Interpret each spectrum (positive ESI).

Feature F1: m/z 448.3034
strong (>30%): 283.2633 [C18H35O2+]
medium (5-30%): 85.1009 [C6H13+] 89.0603 123.1199 133.0870 171.1424 183.1716 188.1020 239.2388 284.2684
weak (<5%): 95.0849 98.9856 111.1199 177.1113 221.1381 221.2271 255.2364
Identity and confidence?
Best ion formula, uncertain: C26H42NO5+. This scan alone may not settle the call. Observed at 7.4 min.

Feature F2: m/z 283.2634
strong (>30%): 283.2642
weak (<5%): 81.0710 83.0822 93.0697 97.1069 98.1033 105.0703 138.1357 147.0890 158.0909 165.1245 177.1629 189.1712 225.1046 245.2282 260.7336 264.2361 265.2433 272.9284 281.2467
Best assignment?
Best ion formula, uncertain: C18H35O2+. Observed at 7.3 min.

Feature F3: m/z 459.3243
strong (>30%): 283.2634 [C18H35O2+]
medium (5-30%): 89.0599 133.0860 177.1119 239.2370 [C16H31O+] 284.2673 457.3465
weak (<5%): 221.1371
Which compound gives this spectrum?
Best ion formula, uncertain: C27H43N2O4+. This scan alone may not settle the call. Observed at 7.4 min.

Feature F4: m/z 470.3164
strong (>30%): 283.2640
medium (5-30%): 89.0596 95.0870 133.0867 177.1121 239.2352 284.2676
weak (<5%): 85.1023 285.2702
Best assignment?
By mass alone: 89.0596 C4H9O2+. No confident formula. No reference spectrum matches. Observed at 7.4 min.

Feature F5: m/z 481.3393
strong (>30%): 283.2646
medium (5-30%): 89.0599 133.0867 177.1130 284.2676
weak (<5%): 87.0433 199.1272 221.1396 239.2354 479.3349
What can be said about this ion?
By mass alone: 89.0599 C4H9O2+. Possible markers: 89.0599 (polyethylene glycol unit). No confident formula. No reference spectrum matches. Observed at 7.3 min.

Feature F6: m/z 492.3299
strong (>30%): 283.2630 [C18H35O2+]
medium (5-30%): 89.0601 177.1125 284.2658
weak (<5%): 171.1357 239.2394 255.2312
Best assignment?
Best ion formula, uncertain: C28H46NO6+. This scan alone may not settle the call. Observed at 7.4 min.

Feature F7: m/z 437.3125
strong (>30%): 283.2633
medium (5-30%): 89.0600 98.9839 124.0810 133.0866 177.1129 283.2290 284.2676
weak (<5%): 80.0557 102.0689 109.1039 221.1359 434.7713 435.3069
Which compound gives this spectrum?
By mass alone: 89.0600 C4H9O2+. Possible markers: 89.0600 (polyethylene glycol unit). No confident formula. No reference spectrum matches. Observed at 7.4 min.

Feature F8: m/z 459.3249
strong (>30%): 283.2634 [C18H35O2+]
medium (5-30%): 89.0606 133.0865 177.1118 284.2683 457.3508
weak (<5%): 87.0426 95.0847 [C7H11+] 221.1399 239.2404
Identity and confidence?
Best ion formula, uncertain: C27H43N2O4+. This scan alone may not settle the call. Observed at 7.4 min.

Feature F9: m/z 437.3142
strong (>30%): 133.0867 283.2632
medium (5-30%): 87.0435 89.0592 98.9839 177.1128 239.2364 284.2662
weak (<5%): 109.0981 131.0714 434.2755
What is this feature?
By mass alone: 89.0592 C4H9O2+, 87.0435 C4H7O2+. Possible markers: 89.0592 (polyethylene glycol unit). No confident formula. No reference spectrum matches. Observed at 7.4 min.

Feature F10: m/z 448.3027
strong (>30%): 283.2633 [C18H35O2+] 284.2686
medium (5-30%): 89.0602 98.9846 133.0848 177.1128 183.1762 239.2379 [C16H31O+]
weak (<5%): 85.0990 110.1028 171.1403 282.8192 285.2653 333.1910 437.2422
Identity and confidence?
Best ion formula, uncertain: C26H42NO5+. This scan alone may not settle the call. Observed at 7.4 min.

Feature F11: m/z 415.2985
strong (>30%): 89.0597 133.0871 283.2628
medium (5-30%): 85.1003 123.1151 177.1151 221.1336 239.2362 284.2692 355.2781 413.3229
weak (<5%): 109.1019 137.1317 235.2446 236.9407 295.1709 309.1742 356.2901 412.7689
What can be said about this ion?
By mass alone: 89.0597 C4H9O2+, 85.1003 C6H13+. Possible markers: 89.0597 (polyethylene glycol unit). No confident formula. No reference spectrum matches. Observed at 7.4 min.

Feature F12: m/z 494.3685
strong (>30%): 255.2316 [C16H31O2+] 309.2807
medium (5-30%): 81.0703 [C6H9+] 89.0604 107.0744 133.0847 177.1128 236.1841 256.2330 283.2644 [C18H35O2+]
weak (<5%): 80.0558 95.0893 102.0676 175.0937 175.1474 187.1438 199.1225 219.9801 221.1521 [C14H21O2+] 257.2364 265.1626 265.2536 [C18H33O+] 310.2823 378.3354 398.2453 492.5731
What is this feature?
Best ion formula, uncertain: C29H52NO3S+. This scan alone may not settle the call. Observed at 7.4 min.

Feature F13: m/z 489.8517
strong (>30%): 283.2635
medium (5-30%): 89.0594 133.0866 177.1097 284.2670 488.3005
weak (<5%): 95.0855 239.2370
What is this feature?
By mass alone: 89.0594 C4H9O2+. No confident formula. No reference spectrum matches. Observed at 7.4 min.

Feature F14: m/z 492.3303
strong (>30%): 283.2644 [C18H35O2+]
medium (5-30%): 89.0603 133.0863 171.1395 177.1133 239.2400 284.2665
Identity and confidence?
Best ion formula, uncertain: C28H46NO6+. This scan alone may not settle the call. Observed at 7.3 min.

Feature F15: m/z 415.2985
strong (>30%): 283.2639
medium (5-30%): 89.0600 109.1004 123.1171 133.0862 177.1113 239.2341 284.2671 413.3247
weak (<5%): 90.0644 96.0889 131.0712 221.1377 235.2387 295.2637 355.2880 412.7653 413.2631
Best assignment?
By mass alone: 123.1171 C9H15+, 109.1004 C8H13+, 89.0600 C4H9O2+. Possible markers: 89.0600 (polyethylene glycol unit). No confident formula. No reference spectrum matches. Observed at 7.4 min.

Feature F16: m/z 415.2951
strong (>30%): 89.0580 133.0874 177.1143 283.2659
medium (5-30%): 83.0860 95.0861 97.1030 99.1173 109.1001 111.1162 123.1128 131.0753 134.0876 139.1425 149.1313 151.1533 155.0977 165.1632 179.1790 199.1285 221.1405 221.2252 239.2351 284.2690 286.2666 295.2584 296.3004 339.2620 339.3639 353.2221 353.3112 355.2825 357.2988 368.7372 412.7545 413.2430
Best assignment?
By mass alone: 165.1632 C12H21+, 149.1313 C11H17+, 111.1162 C8H15+, 109.1001 C8H13+, 99.1173 C7H15+, 95.0861 C7H11+, 83.0860 C6H11+. No confident formula. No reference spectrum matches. Observed at 7.4 min.

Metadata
Source: Homo sapiens
Acquired on: maXis
Study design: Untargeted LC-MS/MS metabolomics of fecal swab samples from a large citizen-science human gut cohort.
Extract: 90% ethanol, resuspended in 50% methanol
Material: feces
Dataset: AmericanGut3K dataset
MassIVE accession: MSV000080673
